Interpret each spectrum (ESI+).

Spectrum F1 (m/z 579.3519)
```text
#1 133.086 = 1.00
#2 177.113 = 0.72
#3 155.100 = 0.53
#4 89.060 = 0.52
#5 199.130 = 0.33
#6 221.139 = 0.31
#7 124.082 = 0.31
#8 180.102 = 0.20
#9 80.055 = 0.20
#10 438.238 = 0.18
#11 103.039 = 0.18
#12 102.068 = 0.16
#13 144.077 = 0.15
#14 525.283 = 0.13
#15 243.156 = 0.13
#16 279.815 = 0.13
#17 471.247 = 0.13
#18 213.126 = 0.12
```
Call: Ion formula probably C32H51O9+. A better scan would help confirm this. Eluted at 243 s.

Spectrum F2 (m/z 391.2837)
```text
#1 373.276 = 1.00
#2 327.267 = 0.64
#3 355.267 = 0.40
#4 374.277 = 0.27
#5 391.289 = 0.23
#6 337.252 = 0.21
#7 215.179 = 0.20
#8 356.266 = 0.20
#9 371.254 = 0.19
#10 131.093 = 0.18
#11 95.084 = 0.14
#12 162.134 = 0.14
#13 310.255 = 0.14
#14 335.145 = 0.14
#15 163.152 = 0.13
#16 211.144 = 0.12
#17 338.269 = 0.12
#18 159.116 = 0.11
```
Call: Composition C24H39O4+; not identified further. Eluted at 296 s.

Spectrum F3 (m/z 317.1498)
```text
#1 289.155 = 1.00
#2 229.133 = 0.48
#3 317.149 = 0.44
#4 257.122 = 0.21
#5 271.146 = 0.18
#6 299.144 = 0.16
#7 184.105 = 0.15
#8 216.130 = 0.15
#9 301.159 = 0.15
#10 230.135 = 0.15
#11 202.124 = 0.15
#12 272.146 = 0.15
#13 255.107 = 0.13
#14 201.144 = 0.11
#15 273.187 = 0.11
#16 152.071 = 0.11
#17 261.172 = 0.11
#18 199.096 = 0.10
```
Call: Likely formula C17H20N2O4 ([M+H]+, ion C17H21N2O4+). Eluted at 250 s.

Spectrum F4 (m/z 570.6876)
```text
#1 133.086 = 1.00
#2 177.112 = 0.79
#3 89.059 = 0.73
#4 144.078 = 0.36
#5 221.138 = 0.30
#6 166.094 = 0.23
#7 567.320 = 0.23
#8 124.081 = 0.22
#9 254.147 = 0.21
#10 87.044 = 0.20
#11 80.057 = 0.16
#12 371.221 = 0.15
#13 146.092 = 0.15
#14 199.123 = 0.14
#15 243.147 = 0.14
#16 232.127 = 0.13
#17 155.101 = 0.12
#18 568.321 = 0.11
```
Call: Low-mass fragments fit 89.059 C4H9O2+, 87.044 C4H7O2+. Possible markers: 89.059 (polyethylene glycol unit). Eluted at 242 s.

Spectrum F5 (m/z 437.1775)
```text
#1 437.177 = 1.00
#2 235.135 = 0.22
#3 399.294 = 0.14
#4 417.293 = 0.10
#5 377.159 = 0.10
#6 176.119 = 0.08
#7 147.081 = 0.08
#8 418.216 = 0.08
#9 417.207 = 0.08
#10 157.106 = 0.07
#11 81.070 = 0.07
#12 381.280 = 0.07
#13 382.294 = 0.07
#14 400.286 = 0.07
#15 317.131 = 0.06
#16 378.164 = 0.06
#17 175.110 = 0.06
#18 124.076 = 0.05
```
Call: Low-mass fragments fit 124.076 C7H10NO+, 81.070 C6H9+. Eluted at 262 s.

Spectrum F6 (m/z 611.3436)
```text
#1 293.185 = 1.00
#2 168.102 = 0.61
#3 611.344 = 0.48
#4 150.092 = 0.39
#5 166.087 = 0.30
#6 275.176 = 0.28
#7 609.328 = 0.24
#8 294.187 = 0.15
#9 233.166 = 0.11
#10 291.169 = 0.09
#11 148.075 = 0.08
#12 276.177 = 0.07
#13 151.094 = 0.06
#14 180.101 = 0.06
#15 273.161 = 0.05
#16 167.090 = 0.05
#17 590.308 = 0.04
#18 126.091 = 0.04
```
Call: Likely formula C33H46N4O7 ([M+H]+, ion C33H47N4O7+). Eluted at 261 s.
Annotated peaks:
611.344 precursor
293.185 C16H25N2O3+
291.169 C16H23N2O3+
275.176 C16H23N2O2+
273.161 C16H21N2O2+
180.101 C10H14NO2+
168.102 C9H14NO2+
166.087 C9H12NO2+
150.092 C9H12NO+
148.075 C9H10NO+
126.091 C7H12NO+

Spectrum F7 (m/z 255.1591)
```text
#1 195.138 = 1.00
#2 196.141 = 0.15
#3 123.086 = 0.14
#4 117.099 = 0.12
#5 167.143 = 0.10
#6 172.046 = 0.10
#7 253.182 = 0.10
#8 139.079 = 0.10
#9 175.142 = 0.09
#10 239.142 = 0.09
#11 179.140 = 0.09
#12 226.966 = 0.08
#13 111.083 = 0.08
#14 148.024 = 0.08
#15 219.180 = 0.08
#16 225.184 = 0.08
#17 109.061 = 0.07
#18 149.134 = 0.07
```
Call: Ion formula probably C14H23O4+. Eluted at 275 s.
Annotated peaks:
195.138 C12H19O2+ loss of C2H4O2
167.143 C11H19O+ loss of C3H4O3

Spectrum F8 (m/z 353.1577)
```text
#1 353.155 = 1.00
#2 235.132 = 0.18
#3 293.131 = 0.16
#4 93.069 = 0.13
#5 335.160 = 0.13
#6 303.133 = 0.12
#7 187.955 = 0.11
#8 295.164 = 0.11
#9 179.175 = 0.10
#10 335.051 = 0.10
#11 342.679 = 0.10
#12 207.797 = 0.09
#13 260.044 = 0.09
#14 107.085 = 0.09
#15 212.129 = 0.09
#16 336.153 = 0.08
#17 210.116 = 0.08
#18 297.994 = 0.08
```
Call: Ion formula probably C16H26NaO7+. A better scan would help confirm this. Eluted at 261 s.

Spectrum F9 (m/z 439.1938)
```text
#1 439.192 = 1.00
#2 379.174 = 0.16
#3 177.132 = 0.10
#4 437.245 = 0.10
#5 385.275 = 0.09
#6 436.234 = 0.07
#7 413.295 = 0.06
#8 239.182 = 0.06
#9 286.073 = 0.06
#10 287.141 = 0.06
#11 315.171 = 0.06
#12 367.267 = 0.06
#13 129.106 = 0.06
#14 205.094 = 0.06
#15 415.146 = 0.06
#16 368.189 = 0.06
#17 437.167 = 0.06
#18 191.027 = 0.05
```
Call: Ion formula probably C20H32NaO9+. A better scan would help confirm this. Eluted at 279 s.

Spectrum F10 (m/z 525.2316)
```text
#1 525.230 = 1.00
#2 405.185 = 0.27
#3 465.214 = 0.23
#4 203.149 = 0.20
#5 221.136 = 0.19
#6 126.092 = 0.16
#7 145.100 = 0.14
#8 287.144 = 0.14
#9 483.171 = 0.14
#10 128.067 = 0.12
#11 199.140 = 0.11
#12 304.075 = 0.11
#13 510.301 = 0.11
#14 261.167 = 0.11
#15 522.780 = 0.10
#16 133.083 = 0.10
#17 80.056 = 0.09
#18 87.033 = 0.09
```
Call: Composition C24H38NaO11+; not identified further. A better scan would help confirm this. Eluted at 295 s.

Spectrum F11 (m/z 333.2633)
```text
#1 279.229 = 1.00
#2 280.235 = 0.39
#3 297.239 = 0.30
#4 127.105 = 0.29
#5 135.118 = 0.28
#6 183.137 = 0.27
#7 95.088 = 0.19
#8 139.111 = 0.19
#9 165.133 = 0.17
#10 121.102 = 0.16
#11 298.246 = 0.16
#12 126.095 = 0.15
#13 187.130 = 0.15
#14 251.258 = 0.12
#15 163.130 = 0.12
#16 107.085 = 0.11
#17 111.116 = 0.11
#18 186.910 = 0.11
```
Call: Ion formula probably C18H37O5+. Eluted at 294 s.

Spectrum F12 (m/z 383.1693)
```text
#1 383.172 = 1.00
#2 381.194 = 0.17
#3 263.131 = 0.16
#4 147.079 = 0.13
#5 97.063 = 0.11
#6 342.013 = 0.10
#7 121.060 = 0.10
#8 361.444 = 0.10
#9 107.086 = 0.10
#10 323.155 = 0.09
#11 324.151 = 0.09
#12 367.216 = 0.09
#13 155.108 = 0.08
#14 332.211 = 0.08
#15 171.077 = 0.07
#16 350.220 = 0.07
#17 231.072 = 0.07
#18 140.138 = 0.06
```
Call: Low-mass fragments fit 107.086 C8H11+. Eluted at 282 s.

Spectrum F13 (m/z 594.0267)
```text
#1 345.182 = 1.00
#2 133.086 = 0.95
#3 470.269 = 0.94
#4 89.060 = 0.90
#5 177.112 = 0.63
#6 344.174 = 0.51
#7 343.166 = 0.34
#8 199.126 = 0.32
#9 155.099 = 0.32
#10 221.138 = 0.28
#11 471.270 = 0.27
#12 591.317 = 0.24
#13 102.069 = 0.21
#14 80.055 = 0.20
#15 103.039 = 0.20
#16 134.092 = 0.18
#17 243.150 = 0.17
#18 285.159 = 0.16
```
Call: Low-mass fragments fit 103.039 C4H7O3+, 89.060 C4H9O2+. Possible markers: 89.060 (polyethylene glycol unit). Eluted at 244 s.

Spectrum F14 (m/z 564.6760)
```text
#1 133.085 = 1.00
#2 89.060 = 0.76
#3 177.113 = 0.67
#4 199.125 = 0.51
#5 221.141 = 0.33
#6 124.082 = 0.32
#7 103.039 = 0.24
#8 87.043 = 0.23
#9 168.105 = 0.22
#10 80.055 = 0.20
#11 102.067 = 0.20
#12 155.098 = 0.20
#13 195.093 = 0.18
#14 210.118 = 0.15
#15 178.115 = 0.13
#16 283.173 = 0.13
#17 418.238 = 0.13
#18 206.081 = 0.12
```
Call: Low-mass fragments fit 103.039 C4H7O3+, 89.060 C4H9O2+, 87.043 C4H7O2+. Possible markers: 89.060 (polyethylene glycol unit). Eluted at 242 s.

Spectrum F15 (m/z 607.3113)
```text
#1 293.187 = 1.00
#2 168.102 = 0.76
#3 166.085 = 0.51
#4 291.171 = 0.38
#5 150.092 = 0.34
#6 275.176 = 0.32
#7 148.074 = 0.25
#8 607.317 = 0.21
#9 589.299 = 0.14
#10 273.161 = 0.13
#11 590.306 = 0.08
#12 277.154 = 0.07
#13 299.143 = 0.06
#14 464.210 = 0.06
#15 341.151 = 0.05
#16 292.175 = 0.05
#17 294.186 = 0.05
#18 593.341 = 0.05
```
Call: Likely formula C33H42N4O7 ([M+H]+, ion C33H43N4O7+). Eluted at 261 s.
Annotated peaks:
607.317 precursor
589.299 C33H41N4O6+ loss of H2O
299.143 C22H19O+
294.186 C20H24NO+
293.187 C16H25N2O3+
291.171 C16H23N2O3+
277.154 C15H21N2O3+
275.176 C16H23N2O2+
168.102 C9H14NO2+
150.092 C9H12NO+

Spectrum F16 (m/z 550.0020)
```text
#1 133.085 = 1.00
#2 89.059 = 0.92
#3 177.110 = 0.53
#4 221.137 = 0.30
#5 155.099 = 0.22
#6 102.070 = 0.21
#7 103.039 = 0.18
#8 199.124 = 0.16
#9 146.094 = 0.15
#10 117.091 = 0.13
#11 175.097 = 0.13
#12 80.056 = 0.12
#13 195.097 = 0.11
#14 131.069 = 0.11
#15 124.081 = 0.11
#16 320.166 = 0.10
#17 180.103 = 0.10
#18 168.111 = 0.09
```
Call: Low-mass fragments fit 117.091 C6H13O2+, 103.039 C4H7O3+, 89.059 C4H9O2+. Possible markers: 89.059 (polyethylene glycol unit). Eluted at 241 s.

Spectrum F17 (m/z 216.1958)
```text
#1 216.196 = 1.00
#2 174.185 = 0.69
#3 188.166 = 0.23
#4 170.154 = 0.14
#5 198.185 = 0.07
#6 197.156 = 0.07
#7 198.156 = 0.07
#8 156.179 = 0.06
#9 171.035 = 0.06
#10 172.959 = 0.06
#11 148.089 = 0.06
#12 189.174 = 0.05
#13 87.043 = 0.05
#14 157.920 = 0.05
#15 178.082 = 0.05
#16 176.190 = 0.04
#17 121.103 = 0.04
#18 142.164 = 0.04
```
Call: Likely formula C12H25NO2 ([M+H]+, ion C12H26NO2+). A better scan would help confirm this. Eluted at 277 s.
Annotated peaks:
216.196 precursor
198.185 C12H24NO+ loss of H2O
174.185 C10H24NO+ loss of C2H2O
170.154 C10H20NO+ loss of C2H6O
Structure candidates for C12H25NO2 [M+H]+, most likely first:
CC(=O)NCCCCCCCCCCO (in silico) (0.13)
CCCCCCCCN(CCO)C(C)=O (in silico) (0.05)
none of these (0.82)

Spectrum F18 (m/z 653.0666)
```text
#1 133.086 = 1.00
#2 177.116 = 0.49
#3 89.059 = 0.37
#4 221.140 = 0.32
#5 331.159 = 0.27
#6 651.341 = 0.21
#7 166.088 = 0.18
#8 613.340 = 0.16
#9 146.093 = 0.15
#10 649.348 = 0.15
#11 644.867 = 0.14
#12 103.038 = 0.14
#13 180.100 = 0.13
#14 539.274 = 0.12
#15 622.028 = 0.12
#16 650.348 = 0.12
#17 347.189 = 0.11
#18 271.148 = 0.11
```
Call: Low-mass fragments fit 89.059 C4H9O2+. Possible markers: 89.059 (polyethylene glycol unit). Eluted at 248 s.

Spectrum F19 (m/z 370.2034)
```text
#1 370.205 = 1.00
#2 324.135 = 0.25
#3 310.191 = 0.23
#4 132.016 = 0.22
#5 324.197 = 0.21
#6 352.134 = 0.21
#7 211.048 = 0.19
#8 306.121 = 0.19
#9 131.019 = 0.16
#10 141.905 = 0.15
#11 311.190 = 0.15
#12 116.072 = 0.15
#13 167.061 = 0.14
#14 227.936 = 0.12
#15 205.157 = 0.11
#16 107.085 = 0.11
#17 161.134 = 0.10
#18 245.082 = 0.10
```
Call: Ion formula probably C19H32NO4S+. A better scan would help confirm this. Eluted at 290 s.

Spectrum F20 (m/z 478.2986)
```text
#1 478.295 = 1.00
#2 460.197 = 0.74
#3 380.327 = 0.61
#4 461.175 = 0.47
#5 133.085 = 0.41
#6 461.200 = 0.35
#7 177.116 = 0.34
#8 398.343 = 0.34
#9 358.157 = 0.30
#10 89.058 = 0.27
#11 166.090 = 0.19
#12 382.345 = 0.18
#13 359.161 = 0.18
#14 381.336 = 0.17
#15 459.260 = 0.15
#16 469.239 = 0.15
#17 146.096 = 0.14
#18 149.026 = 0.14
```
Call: Ion formula probably C27H44NO4S+. A better scan would help confirm this. Eluted at 245 s.

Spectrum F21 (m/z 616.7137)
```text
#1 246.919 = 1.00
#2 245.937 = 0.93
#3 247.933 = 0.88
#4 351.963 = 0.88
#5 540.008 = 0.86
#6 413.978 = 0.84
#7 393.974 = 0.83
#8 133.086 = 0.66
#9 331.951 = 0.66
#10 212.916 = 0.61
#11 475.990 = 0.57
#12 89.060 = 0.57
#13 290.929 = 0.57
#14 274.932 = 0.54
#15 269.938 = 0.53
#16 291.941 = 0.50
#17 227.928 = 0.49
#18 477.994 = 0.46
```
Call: Reads as inorganic or metal-containing ion. Eluted at 281 s.

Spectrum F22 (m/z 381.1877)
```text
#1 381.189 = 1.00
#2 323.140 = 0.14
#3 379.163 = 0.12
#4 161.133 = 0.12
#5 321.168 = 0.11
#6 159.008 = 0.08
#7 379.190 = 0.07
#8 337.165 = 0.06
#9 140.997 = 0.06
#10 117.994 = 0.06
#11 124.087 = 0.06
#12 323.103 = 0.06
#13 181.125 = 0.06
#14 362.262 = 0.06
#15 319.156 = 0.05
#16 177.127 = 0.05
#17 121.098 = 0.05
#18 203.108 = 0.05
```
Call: Ion formula probably C18H30NaO7+. Eluted at 285 s.

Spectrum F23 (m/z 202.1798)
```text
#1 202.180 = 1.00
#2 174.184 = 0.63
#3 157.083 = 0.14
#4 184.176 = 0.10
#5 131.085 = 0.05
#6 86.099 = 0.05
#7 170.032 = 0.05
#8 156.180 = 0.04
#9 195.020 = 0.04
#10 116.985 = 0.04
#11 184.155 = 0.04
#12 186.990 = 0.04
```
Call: Ion formula probably C11H24NO2+. Eluted at 272 s.

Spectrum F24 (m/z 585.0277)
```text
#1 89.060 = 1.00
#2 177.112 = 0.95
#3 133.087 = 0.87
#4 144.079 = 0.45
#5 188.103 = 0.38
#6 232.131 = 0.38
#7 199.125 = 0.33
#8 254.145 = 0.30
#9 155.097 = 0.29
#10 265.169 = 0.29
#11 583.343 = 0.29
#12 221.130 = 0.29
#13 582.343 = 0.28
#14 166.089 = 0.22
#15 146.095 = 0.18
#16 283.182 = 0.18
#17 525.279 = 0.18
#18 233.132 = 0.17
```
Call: Low-mass fragments fit 146.095 C10H12N+, 89.060 C4H9O2+. Possible markers: 89.060 (polyethylene glycol unit). Eluted at 243 s.

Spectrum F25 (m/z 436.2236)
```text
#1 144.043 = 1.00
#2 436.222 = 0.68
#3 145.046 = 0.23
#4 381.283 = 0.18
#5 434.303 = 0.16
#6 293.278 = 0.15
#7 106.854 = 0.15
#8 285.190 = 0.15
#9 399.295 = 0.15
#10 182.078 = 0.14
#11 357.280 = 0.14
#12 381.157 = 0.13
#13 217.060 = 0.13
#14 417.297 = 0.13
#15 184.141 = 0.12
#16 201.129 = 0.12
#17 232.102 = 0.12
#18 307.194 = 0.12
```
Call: Ion formula probably C25H30N3O4+. A better scan would help confirm this. Some main peaks are unassigned, so the spectrum may be mixed. Eluted at 254 s.

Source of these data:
Organism: Homo sapiens
Mass spectrometer: maXis impact HD
Sample: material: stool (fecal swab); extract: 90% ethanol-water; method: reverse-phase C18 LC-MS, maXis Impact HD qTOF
Dataset: American Gut Phase 1 - Metabolomics
